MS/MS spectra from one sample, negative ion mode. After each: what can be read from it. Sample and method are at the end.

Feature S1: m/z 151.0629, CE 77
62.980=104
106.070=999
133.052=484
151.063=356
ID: Ion formula probably C6H7N4O-. A better scan would help confirm this. Some main peaks are unassigned, so the spectrum may be mixed. Observed at 701 s.

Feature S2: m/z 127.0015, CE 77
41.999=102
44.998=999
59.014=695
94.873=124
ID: Likely salt cluster ion: C3H4O4Na-. Estimated probability 0.97. Observed at 701 s.

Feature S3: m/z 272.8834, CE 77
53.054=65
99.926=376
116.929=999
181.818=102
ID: Likely inorganic or metal-containing ion. A better scan would help confirm this. Estimated probability 0.78. Observed at 701 s.

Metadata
Organism or sample type: Escherichia coli
Acquired on: Thermo Orbitrap Exploris 240
Preparation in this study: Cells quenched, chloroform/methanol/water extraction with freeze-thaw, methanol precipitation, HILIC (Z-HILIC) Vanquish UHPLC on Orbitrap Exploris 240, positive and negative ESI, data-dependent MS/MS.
Strain: clinical isolate
Material: bacterial cell pellet
Dose: 4x MIC
Time: 4 h
Study: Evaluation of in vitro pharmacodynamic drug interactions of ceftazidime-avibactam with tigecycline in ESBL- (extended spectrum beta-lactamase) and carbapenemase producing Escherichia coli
